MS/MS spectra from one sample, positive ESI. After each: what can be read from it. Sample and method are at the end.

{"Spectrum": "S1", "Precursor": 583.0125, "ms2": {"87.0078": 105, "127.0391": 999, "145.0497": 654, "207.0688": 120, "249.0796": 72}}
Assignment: Fragments with one fitting formula: 145.0497 C6H9O4+, 127.0391 C6H7O3+, 87.0078 C3H3O3+. Retention time: 565 s.

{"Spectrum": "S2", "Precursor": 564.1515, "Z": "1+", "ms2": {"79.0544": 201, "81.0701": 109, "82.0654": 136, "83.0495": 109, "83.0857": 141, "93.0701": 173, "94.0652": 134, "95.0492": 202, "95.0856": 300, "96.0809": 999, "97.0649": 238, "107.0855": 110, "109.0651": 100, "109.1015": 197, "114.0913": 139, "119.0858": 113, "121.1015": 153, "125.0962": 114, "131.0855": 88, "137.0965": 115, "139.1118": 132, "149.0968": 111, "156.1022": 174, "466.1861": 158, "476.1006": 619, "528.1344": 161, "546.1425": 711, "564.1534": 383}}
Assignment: Fragments with one fitting formula: 156.1022 C8H14NO2+, 139.1118 C9H15O+, 137.0965 C9H13O+, 131.0855 C10H11+, 125.0962 C8H13O+, 119.0858 C9H11+, 114.0913 C6H12NO+, 109.1015 C8H13+, 109.0651 C7H9O+, 107.0855 C8H11+, 97.0649 C6H9O+, 96.0809 C6H10N+, 95.0856 C7H11+, 95.0492 C6H7O+, 94.0652 C6H8N+, 93.0701 C7H9+, 83.0857 C6H11+, 83.0495 C5H7O+, 82.0654 C5H8N+, 81.0701 C6H9+, 79.0544 C6H7+. Retention time: 570 s.

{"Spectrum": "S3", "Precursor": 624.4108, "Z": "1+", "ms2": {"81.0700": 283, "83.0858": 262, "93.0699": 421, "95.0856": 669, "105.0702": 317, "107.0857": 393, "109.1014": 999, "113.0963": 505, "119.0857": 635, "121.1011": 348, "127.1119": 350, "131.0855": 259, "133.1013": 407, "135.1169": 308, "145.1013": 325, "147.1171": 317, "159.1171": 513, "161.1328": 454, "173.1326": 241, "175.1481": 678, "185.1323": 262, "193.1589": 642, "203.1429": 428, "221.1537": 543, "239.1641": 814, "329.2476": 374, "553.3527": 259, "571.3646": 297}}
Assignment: Best ion formula, uncertain: C34H58NO9+. Confidence 0.74. Retention time: 617 s.
Fragment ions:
81.0700 C6H9+
83.0858 C6H11+
93.0699 C7H9+
95.0856 C7H11+
105.0702 C8H9+
107.0857 C8H11+
109.1014 C8H13+
113.0963 C7H13O+
119.0857 C9H11+
127.1119 C8H15O+
131.0855 C10H11+
135.1169 C10H15+
147.1171 C11H15+
161.1328 C12H17+
173.1326 C13H17+
175.1481 C13H19+
185.1323 C14H17+
193.1589 C13H21O+
203.1429 C14H19O+
221.1537 C14H21O2+
239.1641 C14H23O3+
329.2476 C22H33O2+
553.3527 C34H49O6+ loss of H9NO3
571.3646 C34H51O7+ loss of 2 H2O + NH3

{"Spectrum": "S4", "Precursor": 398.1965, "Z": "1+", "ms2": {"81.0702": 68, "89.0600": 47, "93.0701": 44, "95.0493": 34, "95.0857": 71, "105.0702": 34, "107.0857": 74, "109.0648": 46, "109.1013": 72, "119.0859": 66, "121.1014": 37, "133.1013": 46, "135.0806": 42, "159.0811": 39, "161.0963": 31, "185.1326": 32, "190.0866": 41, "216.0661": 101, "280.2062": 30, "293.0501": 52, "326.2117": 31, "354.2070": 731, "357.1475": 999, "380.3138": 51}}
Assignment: Neutral losses: CO2 to 354.2070. Fragments with one fitting formula: 119.0859 C9H11+, 109.1013 C8H13+, 107.0857 C8H11+, 95.0857 C7H11+, 81.0702 C6H9+. Retention time: 623 s.

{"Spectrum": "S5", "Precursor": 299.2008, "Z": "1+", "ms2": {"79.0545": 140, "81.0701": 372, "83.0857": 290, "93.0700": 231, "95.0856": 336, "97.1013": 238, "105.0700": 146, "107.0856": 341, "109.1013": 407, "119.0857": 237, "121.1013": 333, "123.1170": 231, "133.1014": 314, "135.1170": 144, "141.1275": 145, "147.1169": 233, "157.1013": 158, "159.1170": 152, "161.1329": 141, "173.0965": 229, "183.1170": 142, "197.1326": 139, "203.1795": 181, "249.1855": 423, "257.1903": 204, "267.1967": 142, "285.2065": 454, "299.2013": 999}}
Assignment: The ion is C20H27O2+. Confidence 1.00. Retention time: 629 s.
Fragment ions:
79.0545 C6H7+
81.0701 C6H9+
83.0857 C6H11+
93.0700 C7H9+
95.0856 C7H11+
97.1013 C7H13+
105.0700 C8H9+
107.0856 C8H11+
109.1013 C8H13+
119.0857 C9H11+
123.1170 C9H15+
135.1170 C10H15+
141.1275 C9H17O+
147.1169 C11H15+
157.1013 C12H13+
161.1329 C12H17+
173.0965 C12H13O+
183.1170 C14H15+
197.1326 C15H17+
203.1795 C15H23+ loss of C5H4O2
249.1855 C16H25O2+ loss of C4H2
257.1903 C18H25O+ loss of C2H2O
299.2013 precursor

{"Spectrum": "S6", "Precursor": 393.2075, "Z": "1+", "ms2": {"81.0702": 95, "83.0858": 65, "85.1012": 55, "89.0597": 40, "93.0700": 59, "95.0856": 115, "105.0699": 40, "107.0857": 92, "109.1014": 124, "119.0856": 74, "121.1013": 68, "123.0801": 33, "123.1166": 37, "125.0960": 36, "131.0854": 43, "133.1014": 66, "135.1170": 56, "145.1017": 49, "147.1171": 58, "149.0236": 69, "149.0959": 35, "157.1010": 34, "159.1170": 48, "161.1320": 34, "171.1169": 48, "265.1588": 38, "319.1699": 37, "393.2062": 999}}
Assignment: Fragments with one fitting formula: 171.1169 C13H15+, 157.1010 C12H13+, 149.0959 C10H13O+, 147.1171 C11H15+, 135.1170 C10H15+, 131.0854 C10H11+, 125.0960 C8H13O+, 123.1166 C9H15+, 123.0801 C8H11O+, 119.0856 C9H11+, 109.1014 C8H13+, 107.0857 C8H11+, 105.0699 C8H9+, 95.0856 C7H11+, 93.0700 C7H9+, 89.0597 C4H9O2+, 85.1012 C6H13+, 83.0858 C6H11+, 81.0702 C6H9+. Commonly read as 89.0597 (polyethylene glycol unit), though other structures fit. Retention time: 638 s.

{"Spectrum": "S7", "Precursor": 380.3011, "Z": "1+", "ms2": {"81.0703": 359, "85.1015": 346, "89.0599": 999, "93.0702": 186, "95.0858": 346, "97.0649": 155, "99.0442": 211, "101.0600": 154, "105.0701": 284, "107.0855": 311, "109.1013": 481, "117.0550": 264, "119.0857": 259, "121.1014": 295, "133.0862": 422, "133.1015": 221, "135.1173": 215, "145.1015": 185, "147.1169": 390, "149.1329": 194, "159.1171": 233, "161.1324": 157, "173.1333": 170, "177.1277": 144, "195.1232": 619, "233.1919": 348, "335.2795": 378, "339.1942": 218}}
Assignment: C19H42NO6+; most likely C19H38O6 as [M+NH4]+. No structure assigned. Likely class: Carboxylic acids and derivatives. This scan alone may not settle the call. Confidence 0.87. Retention time: 648 s.
Fragment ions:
81.0703 C6H9+
85.1015 C6H13+
89.0599 C4H9O2+
93.0702 C7H9+
95.0858 C7H11+
97.0649 C6H9O+
99.0442 C5H7O2+
101.0600 C5H9O2+
105.0701 C8H9+
107.0855 C8H11+
109.1013 C8H13+
117.0550 C5H9O3+
119.0857 C9H11+
135.1173 C10H15+
147.1169 C11H15+
149.1329 C11H17+
161.1324 C12H17+
173.1333 C13H17+
177.1277 C12H17O+
195.1232 C8H19O5+
335.2795 C18H39O5+ loss of CH3NO

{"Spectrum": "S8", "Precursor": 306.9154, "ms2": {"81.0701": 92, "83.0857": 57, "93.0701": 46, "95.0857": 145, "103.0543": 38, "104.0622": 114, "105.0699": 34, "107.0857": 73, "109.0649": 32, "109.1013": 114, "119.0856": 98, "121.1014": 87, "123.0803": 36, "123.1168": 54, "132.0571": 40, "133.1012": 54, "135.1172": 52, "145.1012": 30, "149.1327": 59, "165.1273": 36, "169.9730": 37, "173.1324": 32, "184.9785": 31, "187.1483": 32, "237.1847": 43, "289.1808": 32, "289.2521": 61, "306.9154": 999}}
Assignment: Fragments with one fitting formula: 105.0699 C8H9+, 103.0543 C8H7+, 95.0857 C7H11+, 93.0701 C7H9+, 83.0857 C6H11+, 81.0701 C6H9+. Retention time: 651 s.

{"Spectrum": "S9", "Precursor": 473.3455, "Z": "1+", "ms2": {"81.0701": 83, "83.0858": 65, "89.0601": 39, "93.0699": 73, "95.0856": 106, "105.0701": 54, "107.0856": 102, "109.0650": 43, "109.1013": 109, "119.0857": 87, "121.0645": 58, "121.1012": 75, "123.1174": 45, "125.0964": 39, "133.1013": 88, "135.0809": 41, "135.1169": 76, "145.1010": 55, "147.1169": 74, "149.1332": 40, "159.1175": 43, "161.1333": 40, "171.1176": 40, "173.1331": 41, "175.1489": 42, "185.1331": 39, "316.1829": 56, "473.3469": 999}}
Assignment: C24H50NaO7+; most likely C24H50O7 as [M+Na]+. No structure assigned. Likely class: Organooxygen compounds. Another ion of the same compound would help confirm this. Confidence 0.78. Retention time: 655 s.
Fragment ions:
81.0701 C6H9+
83.0858 C6H11+
93.0699 C7H9+
95.0856 C7H11+
105.0701 C8H9+
107.0856 C8H11+
109.0650 C7H9O+
109.1013 C8H13+
119.0857 C9H11+
121.0645 C8H9O+
123.1174 C9H15+
125.0964 C8H13O+
135.1169 C10H15+
147.1169 C11H15+
149.1332 C11H17+
161.1333 C12H17+
171.1176 C13H15+
173.1331 C13H17+
175.1489 C13H19+
185.1331 C14H17+
473.3469 precursor

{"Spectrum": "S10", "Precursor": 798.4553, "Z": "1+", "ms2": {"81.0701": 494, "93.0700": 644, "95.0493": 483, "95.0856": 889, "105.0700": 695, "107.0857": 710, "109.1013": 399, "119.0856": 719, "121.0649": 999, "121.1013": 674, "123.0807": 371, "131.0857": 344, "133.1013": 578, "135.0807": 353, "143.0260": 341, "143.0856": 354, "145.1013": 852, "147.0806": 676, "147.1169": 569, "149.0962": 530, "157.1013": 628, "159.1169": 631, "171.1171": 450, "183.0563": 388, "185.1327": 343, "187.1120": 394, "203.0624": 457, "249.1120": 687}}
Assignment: Fragments with one fitting formula: 171.1171 C13H15+, 157.1013 C12H13+, 149.0962 C10H13O+, 147.1169 C11H15+, 143.0856 C11H11+, 131.0857 C10H11+, 123.0807 C8H11O+, 121.0649 C8H9O+, 119.0856 C9H11+, 109.1013 C8H13+, 107.0857 C8H11+, 105.0700 C8H9+, 95.0856 C7H11+, 95.0493 C6H7O+, 93.0700 C7H9+, 81.0701 C6H9+. Retention time: 666 s.

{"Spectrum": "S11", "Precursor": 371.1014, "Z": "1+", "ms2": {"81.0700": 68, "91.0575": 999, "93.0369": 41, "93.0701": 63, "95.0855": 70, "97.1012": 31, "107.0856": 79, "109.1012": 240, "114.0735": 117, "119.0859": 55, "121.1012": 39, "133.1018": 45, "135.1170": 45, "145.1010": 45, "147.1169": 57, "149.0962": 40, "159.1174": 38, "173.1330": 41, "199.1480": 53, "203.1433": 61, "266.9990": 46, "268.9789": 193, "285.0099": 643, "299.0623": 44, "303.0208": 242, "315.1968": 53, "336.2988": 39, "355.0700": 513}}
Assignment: Fragments with one fitting formula: 147.1169 C11H15+, 119.0859 C9H11+, 109.1012 C8H13+, 107.0856 C8H11+, 95.0855 C7H11+, 93.0701 C7H9+, 81.0700 C6H9+. Retention time: 673 s.

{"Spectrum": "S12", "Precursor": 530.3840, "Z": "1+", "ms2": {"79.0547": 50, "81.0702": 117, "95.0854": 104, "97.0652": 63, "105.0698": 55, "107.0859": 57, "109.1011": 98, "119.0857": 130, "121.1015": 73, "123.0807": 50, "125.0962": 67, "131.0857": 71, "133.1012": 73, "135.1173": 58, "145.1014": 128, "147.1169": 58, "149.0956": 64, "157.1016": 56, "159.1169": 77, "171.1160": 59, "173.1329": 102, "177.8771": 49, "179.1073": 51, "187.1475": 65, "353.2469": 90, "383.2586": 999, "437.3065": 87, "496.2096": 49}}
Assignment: C32H52NO5+; most likely C32H48O5 as [M+NH4]+. No structure assigned. Confidence 0.83. Retention time: 673 s.
Fragment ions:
79.0547 C6H7+
81.0702 C6H9+
95.0854 C7H11+
97.0652 C6H9O+
105.0698 C8H9+
107.0859 C8H11+
109.1011 C8H13+
119.0857 C9H11+
123.0807 C8H11O+
125.0962 C8H13O+
131.0857 C10H11+
135.1173 C10H15+
147.1169 C11H15+
149.0956 C10H13O+
157.1016 C12H13+
171.1160 C13H15+
173.1329 C13H17+
179.1073 C11H15O2+
187.1475 C14H19+
353.2469 C24H33O2+
383.2586 C25H35O3+
437.3065 C29H41O3+ loss of C3H11NO2

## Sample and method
Source given for the study: environmental samples
MS platform: Q Exactive
Study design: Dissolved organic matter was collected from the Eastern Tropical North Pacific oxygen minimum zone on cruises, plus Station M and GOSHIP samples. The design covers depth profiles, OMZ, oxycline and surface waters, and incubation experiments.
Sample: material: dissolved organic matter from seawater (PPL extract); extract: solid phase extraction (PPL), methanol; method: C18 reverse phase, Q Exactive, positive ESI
Data set: Lab ETNP 2017 and 2018
